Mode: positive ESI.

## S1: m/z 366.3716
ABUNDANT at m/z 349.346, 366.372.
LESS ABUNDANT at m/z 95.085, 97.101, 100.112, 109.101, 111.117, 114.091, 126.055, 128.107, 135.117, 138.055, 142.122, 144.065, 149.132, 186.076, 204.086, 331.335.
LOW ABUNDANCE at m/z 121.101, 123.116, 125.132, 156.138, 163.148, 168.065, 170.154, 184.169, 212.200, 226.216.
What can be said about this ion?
Tentatively the lipid FA 24:1 amide (C24H47NO, [M+H]+). Estimated probability 0.59. Retention time: 2745 s.
Fragment ions: m/z 95.085 C7H11+; m/z 97.101 C7H13+; m/z 100.112 C6H14N+; m/z 109.101 C8H13+; m/z 111.117 C8H15+; m/z 114.091 C6H12NO+; m/z 121.101 C9H13+; m/z 123.116 C9H15+; m/z 125.132 C9H17+; m/z 128.107 C7H14NO+; m/z 135.117 C10H15+; m/z 142.122 C8H16NO+; m/z 149.132 C11H17+; m/z 156.138 C9H18NO+; m/z 163.148 C12H19+; m/z 170.154 C10H20NO+; m/z 184.169 C11H22NO+; m/z 212.200 C13H26NO+; m/z 226.216 C14H28NO+; m/z 331.335 C24H43+ (loss of H2O + NH3); m/z 349.346 C24H45O+ (loss of NH3); m/z 366.372 C24H48NO+ (precursor)

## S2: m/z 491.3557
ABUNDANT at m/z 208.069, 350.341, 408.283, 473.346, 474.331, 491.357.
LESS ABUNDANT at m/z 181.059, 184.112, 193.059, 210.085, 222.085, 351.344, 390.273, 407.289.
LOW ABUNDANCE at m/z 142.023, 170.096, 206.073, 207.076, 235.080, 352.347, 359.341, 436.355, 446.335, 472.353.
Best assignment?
Mass differences fit NH3 to 474.331, H2O to 473.346. Candidate ion formulas, none certain: C25H48N4NaO4+ (score 0.29, explains 92%). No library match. Retention time: 2751 s.

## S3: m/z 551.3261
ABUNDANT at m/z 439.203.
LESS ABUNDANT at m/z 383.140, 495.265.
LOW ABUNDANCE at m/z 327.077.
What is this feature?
Tentatively bis(2,4-ditert-butylphenyl) phenyl phosphate, CC(C)(C)c1ccc(OP(=O)(Oc2ccccc2)Oc2ccc(C(C)(C)C)cc2C(C)(C)C)c(C(C)(C)C)c1 (C34H47O4P, [M+H]+). Class: Organic phosphoric acids and derivatives. Estimated probability 0.55. Retention time: 2733 s.
Fragment ions: m/z 383.140 C22H24O4P+; m/z 439.203 C26H32O4P+; m/z 495.265 C30H40O4P+ (loss of C4H8)
Chance of each structure for C34H47O4P [M+H]+: bis(2,4-ditert-butylphenyl) phenyl phosphate, CC(C)(C)c1ccc(OP(=O)(Oc2ccccc2)Oc2ccc(C(C)(C)C)cc2C(C)(C)C)c(C(C)(C)C)c1: 55%; other: 45%

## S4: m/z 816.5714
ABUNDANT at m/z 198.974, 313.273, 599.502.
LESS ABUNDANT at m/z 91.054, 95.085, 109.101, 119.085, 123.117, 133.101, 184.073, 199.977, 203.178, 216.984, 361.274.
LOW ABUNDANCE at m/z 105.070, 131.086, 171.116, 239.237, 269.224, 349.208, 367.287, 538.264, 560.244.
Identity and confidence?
Tentatively the lipid PS 38:2 (C44H82NO10P, [M+H]+). A better scan would help confirm this. Estimated probability 0.67. Retention time: 2758 s.
Fragment ions: m/z 91.054 C7H7+; m/z 95.085 C7H11+; m/z 109.101 C8H13+; m/z 119.085 C9H11+; m/z 123.117 C9H15+; m/z 133.101 C10H13+; m/z 184.073 C5H15NO4P+; m/z 203.178 C15H23+; m/z 239.237 C16H31O+; m/z 313.273 C19H37O3+; m/z 361.274 C23H37O3+; m/z 599.502 C39H67O4+

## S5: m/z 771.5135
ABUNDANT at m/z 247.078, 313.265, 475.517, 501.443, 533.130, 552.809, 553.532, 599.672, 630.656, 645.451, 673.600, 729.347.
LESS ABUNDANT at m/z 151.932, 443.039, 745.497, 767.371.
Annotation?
Tentative composition C42H76O10P+. A better scan would help confirm this. Retention time: 2762 s.

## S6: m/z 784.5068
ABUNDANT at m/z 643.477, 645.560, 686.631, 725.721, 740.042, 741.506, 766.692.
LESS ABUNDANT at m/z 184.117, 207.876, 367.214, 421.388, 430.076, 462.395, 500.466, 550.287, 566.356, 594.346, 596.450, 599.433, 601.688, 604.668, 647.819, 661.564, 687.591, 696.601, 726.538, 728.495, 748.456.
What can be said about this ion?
Composition C42H75NO10P+; not identified further. A better scan would help confirm this. Retention time: 2789 s.

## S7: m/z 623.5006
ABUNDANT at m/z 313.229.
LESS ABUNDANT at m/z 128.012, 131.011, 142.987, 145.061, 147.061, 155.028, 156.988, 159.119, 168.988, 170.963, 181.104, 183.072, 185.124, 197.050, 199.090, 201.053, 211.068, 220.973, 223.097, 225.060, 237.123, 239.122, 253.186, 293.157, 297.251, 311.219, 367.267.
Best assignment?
Composition C41H67O4+; not identified further. A better scan would help confirm this. Some main peaks are unassigned, so the spectrum may be mixed. Retention time: 2756 s.

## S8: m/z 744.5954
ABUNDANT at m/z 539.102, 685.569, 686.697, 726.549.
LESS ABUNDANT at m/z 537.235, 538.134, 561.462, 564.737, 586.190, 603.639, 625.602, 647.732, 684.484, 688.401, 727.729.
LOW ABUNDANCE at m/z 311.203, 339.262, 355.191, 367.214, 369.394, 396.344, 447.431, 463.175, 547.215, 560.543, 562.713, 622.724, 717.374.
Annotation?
Tentative composition C42H82NO9+. A better scan would help confirm this. Some main peaks are unassigned, so the spectrum may be mixed. Retention time: 2821 s.

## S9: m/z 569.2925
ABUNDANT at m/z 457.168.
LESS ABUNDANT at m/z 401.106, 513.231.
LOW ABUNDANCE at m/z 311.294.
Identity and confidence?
Mass differences fit C4H8 to 513.231. Candidate ion formulas, none certain: C29H45O11+ (score 0.80, explains 94%). If C29H45O11+: fragment formulas: 513.231 C25H37O11+, 457.168 C21H29O11+, 401.106 C17H21O11+. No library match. Retention time: 2818 s.

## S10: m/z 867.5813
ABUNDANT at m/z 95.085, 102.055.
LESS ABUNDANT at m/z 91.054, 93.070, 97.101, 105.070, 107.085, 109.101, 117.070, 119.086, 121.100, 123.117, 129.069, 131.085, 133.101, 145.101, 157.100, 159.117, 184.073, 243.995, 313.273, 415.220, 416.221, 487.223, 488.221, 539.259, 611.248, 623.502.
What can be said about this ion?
Probably PS 41:6, C47H80NO10P, as [M+NH4]+. Estimated probability 0.74. Retention time: 2762 s.
Fragment ions: m/z 91.054 C7H7+; m/z 93.070 C7H9+; m/z 95.085 C7H11+; m/z 97.101 C7H13+; m/z 102.055 C4H8NO2+; m/z 105.070 C8H9+; m/z 107.085 C8H11+; m/z 109.101 C8H13+; m/z 117.070 C9H9+; m/z 119.086 C9H11+; m/z 121.100 C9H13+; m/z 123.117 C9H15+; m/z 129.069 C10H9+; m/z 131.085 C10H11+; m/z 133.101 C10H13+; m/z 145.101 C11H13+; m/z 157.100 C12H13+; m/z 159.117 C12H15+; m/z 184.073 C5H15NO4P+; m/z 313.273 C19H37O3+; m/z 416.221 C27H30NO3+

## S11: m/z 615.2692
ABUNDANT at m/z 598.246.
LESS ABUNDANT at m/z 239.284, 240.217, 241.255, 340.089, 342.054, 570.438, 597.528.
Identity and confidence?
Mass differences fit NH3 to 598.246. No confident formula. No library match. Retention time: 2807 s.

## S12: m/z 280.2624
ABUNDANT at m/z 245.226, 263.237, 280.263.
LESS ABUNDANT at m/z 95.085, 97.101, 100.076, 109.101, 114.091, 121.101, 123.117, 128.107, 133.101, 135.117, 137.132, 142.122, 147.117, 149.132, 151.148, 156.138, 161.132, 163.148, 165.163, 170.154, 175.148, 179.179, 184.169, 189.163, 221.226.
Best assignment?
Probably FA 18:2 amide, C18H33NO, as [M+H]+. Estimated probability 0.72. Retention time: 2763 s.
Fragment ions: m/z 95.085 C7H11+; m/z 97.101 C7H13+; m/z 100.076 C5H10NO+; m/z 109.101 C8H13+; m/z 114.091 C6H12NO+; m/z 121.101 C9H13+; m/z 123.117 C9H15+; m/z 128.107 C7H14NO+; m/z 133.101 C10H13+; m/z 135.117 C10H15+; m/z 137.132 C10H17+; m/z 142.122 C8H16NO+; m/z 147.117 C11H15+; m/z 149.132 C11H17+; m/z 151.148 C11H19+; m/z 156.138 C9H18NO+; m/z 163.148 C12H19+; m/z 165.163 C12H21+; m/z 170.154 C10H20NO+; m/z 179.179 C13H23+; m/z 184.169 C11H22NO+ (loss of C7H12); m/z 221.226 C16H29+ (loss of C2H5NO); m/z 245.226 C18H29+ (loss of H2O + NH3); m/z 263.237 C18H31O+ (loss of NH3); m/z 280.263 C18H34NO+ (precursor)

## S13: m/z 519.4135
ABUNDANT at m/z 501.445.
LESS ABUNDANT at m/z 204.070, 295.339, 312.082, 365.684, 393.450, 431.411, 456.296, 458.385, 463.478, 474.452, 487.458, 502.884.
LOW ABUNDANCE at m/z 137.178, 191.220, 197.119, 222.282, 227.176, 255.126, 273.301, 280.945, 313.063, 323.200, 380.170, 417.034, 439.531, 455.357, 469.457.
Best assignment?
Tentative composition C31H55N2O4+. A better scan would help confirm this. Retention time: 2786 s.

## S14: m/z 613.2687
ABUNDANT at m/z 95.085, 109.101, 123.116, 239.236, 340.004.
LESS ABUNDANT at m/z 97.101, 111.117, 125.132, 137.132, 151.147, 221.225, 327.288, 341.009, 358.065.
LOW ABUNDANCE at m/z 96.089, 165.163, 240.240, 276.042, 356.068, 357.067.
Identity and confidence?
Fragments with one fitting formula: 151.147 C11H19+, 137.132 C10H17+, 125.132 C9H17+, 123.116 C9H15+, 111.117 C8H15+, 109.101 C8H13+, 97.101 C7H13+, 95.085 C7H11+. No confident formula. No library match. Retention time: 2799 s.

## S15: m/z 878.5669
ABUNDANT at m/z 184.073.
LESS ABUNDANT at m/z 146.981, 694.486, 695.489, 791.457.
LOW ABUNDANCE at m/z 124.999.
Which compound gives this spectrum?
Probably PC 44:12, C52H80NO8P, as [M+H]+. Estimated probability 0.86. Retention time: 2811 s.
Fragment ions: m/z 184.073 C5H15NO4P+

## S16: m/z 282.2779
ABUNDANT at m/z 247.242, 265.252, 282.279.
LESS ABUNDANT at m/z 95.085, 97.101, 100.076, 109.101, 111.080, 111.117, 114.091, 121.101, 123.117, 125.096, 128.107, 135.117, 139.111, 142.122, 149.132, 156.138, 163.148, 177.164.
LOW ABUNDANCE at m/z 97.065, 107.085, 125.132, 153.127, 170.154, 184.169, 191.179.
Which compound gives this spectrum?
Tentatively the lipid FA 18:1 amide (C18H35NO, [M+H]+). Estimated probability 0.50. Retention time: 2759 s.
Fragment ions: m/z 95.085 C7H11+; m/z 97.065 C6H9O+; m/z 97.101 C7H13+; m/z 100.076 C5H10NO+; m/z 107.085 C8H11+; m/z 109.101 C8H13+; m/z 111.080 C7H11O+; m/z 111.117 C8H15+; m/z 114.091 C6H12NO+; m/z 121.101 C9H13+; m/z 123.117 C9H15+; m/z 125.096 C8H13O+; m/z 125.132 C9H17+; m/z 128.107 C7H14NO+; m/z 135.117 C10H15+; m/z 139.111 C9H15O+; m/z 142.122 C8H16NO+; m/z 149.132 C11H17+; m/z 153.127 C10H17O+; m/z 156.138 C9H18NO+; m/z 170.154 C10H20NO+; m/z 184.169 C11H22NO+ (loss of C7H14); m/z 247.242 C18H31+ (loss of H2O + NH3); m/z 265.252 C18H33O+ (loss of NH3); m/z 282.279 C18H36NO+ (precursor)

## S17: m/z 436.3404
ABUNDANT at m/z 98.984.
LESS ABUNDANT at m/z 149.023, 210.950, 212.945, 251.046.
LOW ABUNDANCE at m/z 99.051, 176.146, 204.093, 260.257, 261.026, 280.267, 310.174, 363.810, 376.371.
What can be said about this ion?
Tentative composition C26H46NO4+. Some main peaks are unassigned, so the spectrum may be mixed. Retention time: 2773 s.

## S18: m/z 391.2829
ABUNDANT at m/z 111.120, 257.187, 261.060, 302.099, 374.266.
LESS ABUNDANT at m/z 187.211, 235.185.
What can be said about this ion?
Tentative composition C24H39O4+. A better scan would help confirm this. Retention time: 2782 s.

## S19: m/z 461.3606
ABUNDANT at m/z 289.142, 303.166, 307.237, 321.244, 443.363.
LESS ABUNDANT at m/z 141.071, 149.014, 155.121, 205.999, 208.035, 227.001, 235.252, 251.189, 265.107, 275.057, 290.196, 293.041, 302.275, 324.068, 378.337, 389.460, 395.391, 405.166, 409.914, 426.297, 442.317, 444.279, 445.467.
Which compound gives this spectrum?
Composition C29H49O4+; not identified further. A better scan would help confirm this. Retention time: 2772 s.

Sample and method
Organism or sample type: Mus musculus
MS platform: LTQ Orbitrap Velos
Strain: C57BL/6J
Time: 1 days
Extract: MPLEx chloroform/methanol, lipid phase
Method: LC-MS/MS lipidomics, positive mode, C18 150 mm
Material: brain cortex
Treatment: mock (PBS)
Dataset: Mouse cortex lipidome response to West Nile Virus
